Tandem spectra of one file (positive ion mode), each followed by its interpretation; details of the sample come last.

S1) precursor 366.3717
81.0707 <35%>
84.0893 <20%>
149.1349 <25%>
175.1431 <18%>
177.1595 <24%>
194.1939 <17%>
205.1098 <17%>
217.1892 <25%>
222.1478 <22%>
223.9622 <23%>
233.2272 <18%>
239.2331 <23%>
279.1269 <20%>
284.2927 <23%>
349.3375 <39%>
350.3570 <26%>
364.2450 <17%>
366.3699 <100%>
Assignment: Best ion formula, uncertain: C24H48NO+. A better scan would help confirm this. Some main peaks are unassigned, so the spectrum may be mixed. Elutes at 12.2 min.

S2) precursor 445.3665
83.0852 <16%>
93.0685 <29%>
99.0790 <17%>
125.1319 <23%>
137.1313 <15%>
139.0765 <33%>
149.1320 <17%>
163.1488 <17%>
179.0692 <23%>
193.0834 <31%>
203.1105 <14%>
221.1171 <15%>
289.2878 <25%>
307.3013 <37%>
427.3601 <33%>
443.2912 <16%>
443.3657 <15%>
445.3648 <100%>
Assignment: Fragments: 289.2878 C21H37+, 179.0692 C10H11O3+, 149.1320 C11H17+, 125.1319 C9H17+, 99.0790 C6H11O+, 93.0685 C7H9+. Best ion formula, uncertain: C29H49O3+. Elutes at 12.0 min.

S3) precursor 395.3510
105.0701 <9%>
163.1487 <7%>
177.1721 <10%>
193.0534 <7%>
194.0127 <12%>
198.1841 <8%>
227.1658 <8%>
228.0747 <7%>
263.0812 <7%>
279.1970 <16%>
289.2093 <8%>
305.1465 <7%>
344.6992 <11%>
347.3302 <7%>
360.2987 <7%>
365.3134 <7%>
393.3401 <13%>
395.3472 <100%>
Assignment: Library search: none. Formula: undetermined. Fragments with one fitting formula: 105.0701 C8H9+. Elutes at 12.0 min.

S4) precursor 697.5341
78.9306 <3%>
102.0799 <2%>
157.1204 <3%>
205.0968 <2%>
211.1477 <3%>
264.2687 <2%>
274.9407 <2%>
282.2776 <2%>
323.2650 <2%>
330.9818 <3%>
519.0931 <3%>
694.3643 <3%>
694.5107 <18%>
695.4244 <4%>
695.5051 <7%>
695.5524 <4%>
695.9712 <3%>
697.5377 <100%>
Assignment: Best ion formula, uncertain: C42H74NaO6+. Another ion of the same compound would help confirm this. Elutes at 12.3 min.

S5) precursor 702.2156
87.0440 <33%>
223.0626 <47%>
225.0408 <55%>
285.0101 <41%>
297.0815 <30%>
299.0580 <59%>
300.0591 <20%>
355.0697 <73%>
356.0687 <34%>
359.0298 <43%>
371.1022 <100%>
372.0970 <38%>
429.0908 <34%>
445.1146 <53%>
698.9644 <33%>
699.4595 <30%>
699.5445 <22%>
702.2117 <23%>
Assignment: Likely siloxane background ion. Confidence 0.95. Elutes at 11.9 min.

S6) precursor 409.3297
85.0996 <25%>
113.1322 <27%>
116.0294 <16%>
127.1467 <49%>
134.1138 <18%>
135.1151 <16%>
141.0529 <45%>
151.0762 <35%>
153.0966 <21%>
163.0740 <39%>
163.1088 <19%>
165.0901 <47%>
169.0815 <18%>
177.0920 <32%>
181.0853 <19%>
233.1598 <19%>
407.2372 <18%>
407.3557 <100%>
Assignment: Peaks explained: 165.0901 C10H13O2+, 163.0740 C10H11O2+, 127.1467 C9H19+, 113.1322 C8H17+. Best ion formula, uncertain: C25H45O4+. Some main peaks are unassigned, so the spectrum may be mixed. Elutes at 12.0 min.

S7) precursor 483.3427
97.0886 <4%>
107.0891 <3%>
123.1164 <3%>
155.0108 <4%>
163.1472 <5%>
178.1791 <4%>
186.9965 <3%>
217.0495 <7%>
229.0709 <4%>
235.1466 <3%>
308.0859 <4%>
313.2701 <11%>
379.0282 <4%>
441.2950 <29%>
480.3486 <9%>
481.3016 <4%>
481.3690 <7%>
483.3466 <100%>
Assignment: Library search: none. Formula: undetermined. Precursor loses C3H6 to 441.2950. Fragments with one fitting formula: 163.1472 C12H19+, 123.1164 C9H15+. Elutes at 11.9 min.

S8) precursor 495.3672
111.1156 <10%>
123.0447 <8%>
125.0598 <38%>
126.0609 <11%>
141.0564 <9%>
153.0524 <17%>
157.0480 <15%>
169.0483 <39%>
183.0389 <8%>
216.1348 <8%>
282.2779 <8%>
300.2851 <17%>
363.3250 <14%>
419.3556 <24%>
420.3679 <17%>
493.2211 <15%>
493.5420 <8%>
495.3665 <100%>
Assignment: Assigned ions: 363.3250 C24H43O2+, 169.0483 C8H9O4+, 157.0480 C7H9O4+, 125.0598 C7H9O2+, 111.1156 C8H15+. Best ion formula, uncertain: C29H51O6+. Elutes at 12.0 min.

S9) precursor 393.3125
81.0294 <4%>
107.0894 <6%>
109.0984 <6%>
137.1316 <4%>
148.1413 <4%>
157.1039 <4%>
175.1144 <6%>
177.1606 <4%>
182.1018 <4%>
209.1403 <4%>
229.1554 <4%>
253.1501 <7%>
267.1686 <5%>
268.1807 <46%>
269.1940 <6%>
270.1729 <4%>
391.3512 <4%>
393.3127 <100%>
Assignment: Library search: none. Formula: undetermined. Fragments with one fitting formula: 137.1316 C10H17+. Elutes at 12.3 min.

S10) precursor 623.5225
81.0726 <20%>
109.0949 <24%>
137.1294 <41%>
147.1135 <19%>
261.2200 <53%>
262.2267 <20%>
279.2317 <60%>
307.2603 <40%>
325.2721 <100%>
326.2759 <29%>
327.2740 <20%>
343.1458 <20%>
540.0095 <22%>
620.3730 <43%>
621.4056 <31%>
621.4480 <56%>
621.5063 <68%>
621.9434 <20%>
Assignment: Assigned ions: 325.2721 C20H37O3+, 279.2317 C18H31O2+, 261.2200 C18H29O+. Best ion formula, uncertain: C38H71O6+. Elutes at 11.9 min.

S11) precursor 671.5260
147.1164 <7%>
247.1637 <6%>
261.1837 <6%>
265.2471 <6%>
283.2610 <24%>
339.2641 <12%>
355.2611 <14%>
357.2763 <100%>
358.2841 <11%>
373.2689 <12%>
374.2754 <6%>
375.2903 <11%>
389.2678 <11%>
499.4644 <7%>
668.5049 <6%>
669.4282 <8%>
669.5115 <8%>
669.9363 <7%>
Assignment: Best ion formula, uncertain: C42H71O6+. A better scan would help confirm this. Confidence 0.83. Elutes at 12.3 min.

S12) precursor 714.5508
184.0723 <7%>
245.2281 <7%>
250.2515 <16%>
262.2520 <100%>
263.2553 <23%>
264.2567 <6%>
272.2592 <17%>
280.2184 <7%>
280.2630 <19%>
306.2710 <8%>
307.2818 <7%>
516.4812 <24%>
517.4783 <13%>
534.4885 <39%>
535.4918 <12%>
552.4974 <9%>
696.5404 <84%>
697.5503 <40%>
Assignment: Fragments: 696.5404 C40H74NO8+, 280.2630 C18H34NO+, 262.2520 C18H32N+. A weak lead: HexCer 34:2;O3, C40H75NO9, [M+H]+. Confidence 0.59. Elutes at 11.7 min.

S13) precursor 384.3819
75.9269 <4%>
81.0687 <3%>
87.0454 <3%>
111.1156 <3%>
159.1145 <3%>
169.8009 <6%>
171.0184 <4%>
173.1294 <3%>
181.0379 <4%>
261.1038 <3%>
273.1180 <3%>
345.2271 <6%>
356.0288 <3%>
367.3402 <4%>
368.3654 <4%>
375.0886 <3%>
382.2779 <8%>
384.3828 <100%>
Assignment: Fragments: 111.1156 C8H15+, 81.0687 C6H9+. Best ion formula, uncertain: C24H50NO2+. Elutes at 11.7 min.

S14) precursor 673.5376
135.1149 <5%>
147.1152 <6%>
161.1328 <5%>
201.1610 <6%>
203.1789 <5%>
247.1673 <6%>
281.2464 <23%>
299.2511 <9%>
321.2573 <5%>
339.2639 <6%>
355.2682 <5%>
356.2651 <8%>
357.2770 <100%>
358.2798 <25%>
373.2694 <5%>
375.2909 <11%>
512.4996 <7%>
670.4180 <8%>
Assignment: [M+H]+ of C42H72O6; a weak lead is CCCCCCCCC=CCCCCCCCC(=O)OC1CCC2(C)C(C1)CC(O)C1C2CC(O)C2(C)C(C(C)CCC(=O)O)CCC12 or something close to it. A better scan would help confirm this. Confidence 0.54. Elutes at 11.8 min.

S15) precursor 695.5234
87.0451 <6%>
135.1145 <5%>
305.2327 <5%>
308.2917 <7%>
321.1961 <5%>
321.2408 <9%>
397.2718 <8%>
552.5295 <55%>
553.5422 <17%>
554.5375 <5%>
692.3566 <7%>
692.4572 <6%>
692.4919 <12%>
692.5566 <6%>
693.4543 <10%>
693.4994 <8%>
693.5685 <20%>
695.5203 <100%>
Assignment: Best ion formula, uncertain: C42H72NaO6+. Another ion of the same compound would help confirm this. Elutes at 11.9 min.

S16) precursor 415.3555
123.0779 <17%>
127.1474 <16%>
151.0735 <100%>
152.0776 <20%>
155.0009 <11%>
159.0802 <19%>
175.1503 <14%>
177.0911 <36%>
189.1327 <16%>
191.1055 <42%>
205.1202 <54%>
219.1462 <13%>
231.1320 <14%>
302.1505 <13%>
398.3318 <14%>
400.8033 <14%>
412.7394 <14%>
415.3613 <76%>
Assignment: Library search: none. Formula: undetermined. Fragments with one fitting formula: 127.1474 C9H19+. Elutes at 12.1 min.

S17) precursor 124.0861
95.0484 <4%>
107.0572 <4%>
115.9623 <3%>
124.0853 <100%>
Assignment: Best ion formula, uncertain: C6H10N3+. Elutes at 12.0 min.

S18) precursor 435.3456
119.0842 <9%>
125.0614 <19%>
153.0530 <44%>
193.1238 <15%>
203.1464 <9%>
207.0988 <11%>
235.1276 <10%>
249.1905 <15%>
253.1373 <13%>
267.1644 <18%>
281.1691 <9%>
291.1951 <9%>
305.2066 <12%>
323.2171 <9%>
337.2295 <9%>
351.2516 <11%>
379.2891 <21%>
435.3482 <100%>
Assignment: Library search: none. Formula: undetermined. Fragments with one fitting formula: 119.0842 C9H11+. Elutes at 11.8 min.

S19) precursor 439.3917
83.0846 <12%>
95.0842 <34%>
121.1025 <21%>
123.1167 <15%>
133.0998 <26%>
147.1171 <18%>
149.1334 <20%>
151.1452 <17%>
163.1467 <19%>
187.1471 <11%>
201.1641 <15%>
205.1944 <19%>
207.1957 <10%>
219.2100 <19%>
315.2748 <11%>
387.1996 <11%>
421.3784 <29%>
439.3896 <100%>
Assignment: Fragment formulas: 219.2100 C16H27+, 205.1944 C15H25+, 163.1467 C12H19+, 147.1171 C11H15+, 133.0998 C10H13+, 95.0842 C7H11+. Composition C31H51O+; not identified further. Elutes at 12.1 min.

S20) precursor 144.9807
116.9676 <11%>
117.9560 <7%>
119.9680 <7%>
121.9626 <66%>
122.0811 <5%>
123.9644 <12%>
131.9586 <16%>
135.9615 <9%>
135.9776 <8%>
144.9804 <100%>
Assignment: Likely inorganic or metal-containing ion. Confidence 0.80. Elutes at 11.8 min.

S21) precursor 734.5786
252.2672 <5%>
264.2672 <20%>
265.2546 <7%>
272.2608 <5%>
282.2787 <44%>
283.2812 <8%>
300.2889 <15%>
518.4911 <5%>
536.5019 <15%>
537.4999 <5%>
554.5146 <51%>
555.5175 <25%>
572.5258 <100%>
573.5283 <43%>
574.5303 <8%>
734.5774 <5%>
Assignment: Main product ions: 282.2787 C18H36NO+, 264.2672 C18H34N+. Composition C40H80NO10+; not identified further. Likely class: Sphingolipids. Confidence 1.00. Elutes at 11.6 min.

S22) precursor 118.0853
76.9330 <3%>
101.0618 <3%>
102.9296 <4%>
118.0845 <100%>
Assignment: Best ion formula, uncertain: C5H12NO2+. A better scan would help confirm this. Elutes at 11.6 min.

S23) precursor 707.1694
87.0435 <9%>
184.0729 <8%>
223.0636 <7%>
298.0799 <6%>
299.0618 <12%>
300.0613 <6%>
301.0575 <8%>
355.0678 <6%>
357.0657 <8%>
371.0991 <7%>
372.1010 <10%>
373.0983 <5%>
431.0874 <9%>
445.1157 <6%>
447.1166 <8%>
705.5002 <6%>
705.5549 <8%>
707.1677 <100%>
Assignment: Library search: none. Formula: undetermined. Fragments with one fitting formula: 87.0435 C4H7O2+. Elutes at 11.9 min.

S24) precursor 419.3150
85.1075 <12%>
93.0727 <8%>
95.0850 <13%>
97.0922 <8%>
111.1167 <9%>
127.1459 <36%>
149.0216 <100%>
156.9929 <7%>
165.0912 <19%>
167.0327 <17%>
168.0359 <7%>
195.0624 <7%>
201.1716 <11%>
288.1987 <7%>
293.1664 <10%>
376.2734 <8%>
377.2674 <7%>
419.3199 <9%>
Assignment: Peaks explained: 167.0327 C8H7O4+, 149.0216 C8H5O3+, 95.0850 C7H11+. Best ion formula, uncertain: C26H43O4+. Likely class: Benzene and substituted derivatives. Confidence 0.68. Elutes at 12.0 min.
Structure candidates for C26H42O4 [M+H]+, most likely first: 0.07 Diisononyl phthalate, CC(C)CCCCCCOC(=O)c1ccccc1C(=O)OCCCCCCC(C)C | 0.03 bis(2-ethylheptyl) benzene-1,2-dicarboxylate, CCCCCC(CC)COC(=O)c1ccccc1C(=O)OCC(CC)CCCCC | 0.90 not listed

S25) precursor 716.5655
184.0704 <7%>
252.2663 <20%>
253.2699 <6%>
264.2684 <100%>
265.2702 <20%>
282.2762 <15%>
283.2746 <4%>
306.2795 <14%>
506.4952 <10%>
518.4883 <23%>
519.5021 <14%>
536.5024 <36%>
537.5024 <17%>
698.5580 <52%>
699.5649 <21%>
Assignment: C40H78NO9+; most likely C40H77NO9 as [M+H]+. No structure assigned. Likely class: Sphingolipids. A better scan would help confirm this. Confidence 0.93. Elutes at 12.1 min.

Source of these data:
Species: Mus musculus
Mass spectrometer: maXis
Sample metadata: treatment: control with PIC; material: feces
Study: CalTech murine model autism study
Keywords: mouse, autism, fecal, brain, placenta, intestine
